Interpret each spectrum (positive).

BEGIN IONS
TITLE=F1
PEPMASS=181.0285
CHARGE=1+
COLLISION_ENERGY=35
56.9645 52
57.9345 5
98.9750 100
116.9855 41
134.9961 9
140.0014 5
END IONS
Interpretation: Reads as inorganic or metal-containing ion. Confidence 0.80. It comes off at 12.0 min.

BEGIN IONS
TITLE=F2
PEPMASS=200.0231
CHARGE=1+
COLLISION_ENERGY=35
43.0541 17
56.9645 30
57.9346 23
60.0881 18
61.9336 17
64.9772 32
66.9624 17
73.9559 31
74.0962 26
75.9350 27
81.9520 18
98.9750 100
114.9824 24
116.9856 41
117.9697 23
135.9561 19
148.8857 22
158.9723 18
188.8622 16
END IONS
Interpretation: Reads as inorganic or metal-containing ion. Confidence 0.80. It comes off at 12.0 min.

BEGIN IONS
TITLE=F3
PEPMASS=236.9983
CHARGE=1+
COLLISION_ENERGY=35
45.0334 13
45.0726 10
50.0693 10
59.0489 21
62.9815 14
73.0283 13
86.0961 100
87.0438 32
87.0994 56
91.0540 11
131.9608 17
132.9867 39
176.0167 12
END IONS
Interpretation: Unassigned. It comes off at 12.1 min.

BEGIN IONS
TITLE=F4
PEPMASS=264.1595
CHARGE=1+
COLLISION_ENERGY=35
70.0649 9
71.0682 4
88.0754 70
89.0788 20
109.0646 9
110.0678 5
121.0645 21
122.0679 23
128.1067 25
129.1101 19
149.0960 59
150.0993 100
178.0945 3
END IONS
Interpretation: C15H22NO3+; most likely C15H21NO3 as [M+H]+. No structure assigned. Confidence 0.96. It comes off at 12.1 min.
Annotated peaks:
- 70.0649 C4H8N+
- 88.0754 C4H10NO+
- 109.0646 C7H9O+
- 121.0645 C8H9O+
- 128.1067 C7H14NO+
- 149.0960 C10H13O+
Candidates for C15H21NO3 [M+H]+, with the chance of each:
- 1-(4-methoxyphenyl)-2-methyl-2-morpholin-4-ylpropan-1-one, COc1ccc(C(=O)C(C)(C)N2CCOCC2)cc1: 27%
- 1-(3-methoxyphenyl)-2-methyl-2-morpholin-4-ylpropan-1-one, COc1cccc(C(=O)C(C)(C)N2CCOCC2)c1: 5%
- 2-(4-methoxyphenyl)-2-methyl-1-morpholin-4-ylpropan-1-one, COc1ccc(C(C)(C)C(=O)N2CCOCC2)cc1: 4%
- not listed: 64%

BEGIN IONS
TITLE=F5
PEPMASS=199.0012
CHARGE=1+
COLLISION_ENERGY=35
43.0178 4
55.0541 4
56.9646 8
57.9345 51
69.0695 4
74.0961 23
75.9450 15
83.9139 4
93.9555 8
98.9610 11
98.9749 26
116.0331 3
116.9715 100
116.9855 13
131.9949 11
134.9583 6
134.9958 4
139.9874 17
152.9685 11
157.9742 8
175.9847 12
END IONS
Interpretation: Reads as inorganic or metal-containing ion. Confidence 0.80. It comes off at 12.1 min.

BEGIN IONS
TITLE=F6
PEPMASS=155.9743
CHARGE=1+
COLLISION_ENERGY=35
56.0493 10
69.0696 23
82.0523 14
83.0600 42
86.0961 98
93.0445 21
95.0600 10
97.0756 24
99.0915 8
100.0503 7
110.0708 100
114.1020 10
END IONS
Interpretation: Not annotated. It comes off at 12.1 min.

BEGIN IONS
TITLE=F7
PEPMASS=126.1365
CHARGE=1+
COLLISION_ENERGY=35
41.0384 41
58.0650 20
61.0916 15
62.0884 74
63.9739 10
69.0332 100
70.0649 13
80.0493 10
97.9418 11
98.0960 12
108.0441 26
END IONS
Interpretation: No annotation. It comes off at 12.1 min.

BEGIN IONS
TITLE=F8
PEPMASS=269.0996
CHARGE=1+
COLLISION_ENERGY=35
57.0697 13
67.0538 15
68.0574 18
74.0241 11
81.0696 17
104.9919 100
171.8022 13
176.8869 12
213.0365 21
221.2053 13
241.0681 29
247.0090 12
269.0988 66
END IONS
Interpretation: Ion formula C17H17OS+; adduct and structure open. A better scan would help confirm this. Some main peaks are unassigned, so the spectrum may be mixed. The spectrum may be mixed. It comes off at 12.1 min.

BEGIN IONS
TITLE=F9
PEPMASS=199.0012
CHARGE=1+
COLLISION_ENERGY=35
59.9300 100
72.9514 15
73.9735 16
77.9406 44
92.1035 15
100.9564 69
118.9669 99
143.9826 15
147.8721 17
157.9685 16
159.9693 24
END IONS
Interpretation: Reads as inorganic or metal-containing ion. Confidence 0.80. It comes off at 12.1 min.

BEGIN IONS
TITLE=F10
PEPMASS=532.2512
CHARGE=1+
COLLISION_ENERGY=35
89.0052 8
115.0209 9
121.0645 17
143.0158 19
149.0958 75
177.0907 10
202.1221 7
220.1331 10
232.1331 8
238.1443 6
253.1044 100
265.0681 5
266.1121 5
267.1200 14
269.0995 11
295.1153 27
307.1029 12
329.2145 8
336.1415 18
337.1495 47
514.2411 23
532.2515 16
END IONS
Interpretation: Fragments with one fitting formula: 149.0958 C10H13O+, 121.0645 C8H9O+. It comes off at 12.1 min.

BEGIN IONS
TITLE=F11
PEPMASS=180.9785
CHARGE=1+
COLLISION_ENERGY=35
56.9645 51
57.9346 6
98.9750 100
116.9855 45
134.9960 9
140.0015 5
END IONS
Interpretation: Reads as inorganic or metal-containing ion. Confidence 0.80. The spectrum may be mixed. It comes off at 12.1 min.

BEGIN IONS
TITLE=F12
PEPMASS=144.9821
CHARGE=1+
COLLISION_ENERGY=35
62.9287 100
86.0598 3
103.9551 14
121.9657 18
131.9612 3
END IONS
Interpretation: Reads as inorganic or metal-containing ion. Confidence 0.65. It comes off at 12.1 min.

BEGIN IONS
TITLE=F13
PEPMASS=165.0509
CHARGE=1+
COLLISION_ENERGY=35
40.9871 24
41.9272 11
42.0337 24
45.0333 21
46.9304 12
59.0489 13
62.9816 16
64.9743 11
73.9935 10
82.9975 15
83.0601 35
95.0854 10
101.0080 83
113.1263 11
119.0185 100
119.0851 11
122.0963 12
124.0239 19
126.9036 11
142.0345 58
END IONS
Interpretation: Likely magnesium adduct ion: MgC6H9N2O2+. Confidence 0.65. It comes off at 12.1 min.

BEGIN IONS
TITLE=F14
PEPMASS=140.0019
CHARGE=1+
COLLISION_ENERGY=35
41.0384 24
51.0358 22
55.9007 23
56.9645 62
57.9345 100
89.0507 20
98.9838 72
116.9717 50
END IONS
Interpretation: Reads as inorganic or metal-containing ion. Confidence 0.80. It comes off at 12.1 min.

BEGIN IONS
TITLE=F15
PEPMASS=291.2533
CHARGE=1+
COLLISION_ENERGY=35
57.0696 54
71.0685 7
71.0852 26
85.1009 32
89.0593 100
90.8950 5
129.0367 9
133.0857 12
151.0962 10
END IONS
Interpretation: Likely 2-[2-(2-decoxyethoxy)ethoxy]ethanol, CCCCCCCCCCOCCOCCOCCO or a close isomer (C16H34O4, [M+H]+). Class: Organooxygen compounds. Confidence 0.73. It comes off at 12.1 min.
Annotated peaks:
- 57.0696 C4H9+
- 71.0852 C5H11+
- 85.1009 C6H13+
- 151.0962 C6H15O4+
Candidates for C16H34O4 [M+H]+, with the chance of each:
- 2-[2-(2-decoxyethoxy)ethoxy]ethanol, CCCCCCCCCCOCCOCCOCCO: 73%
- 2-[2-[2-(8-methylnonoxy)ethoxy]ethoxy]ethanol, CC(C)CCCCCCCOCCOCCOCCO: 3%
- not listed: 24%

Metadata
Species: Homo sapiens
Acquired on: Thermo Orbitrap Fusion Lumos Tribrid
Study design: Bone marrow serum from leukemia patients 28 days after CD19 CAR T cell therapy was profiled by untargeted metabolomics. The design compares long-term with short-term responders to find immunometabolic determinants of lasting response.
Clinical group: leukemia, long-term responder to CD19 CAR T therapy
Method: HILIC positive
Material: bone marrow serum
Time: day 28 after CAR T infusion
Treatment: CD19 CAR T cell therapy
Data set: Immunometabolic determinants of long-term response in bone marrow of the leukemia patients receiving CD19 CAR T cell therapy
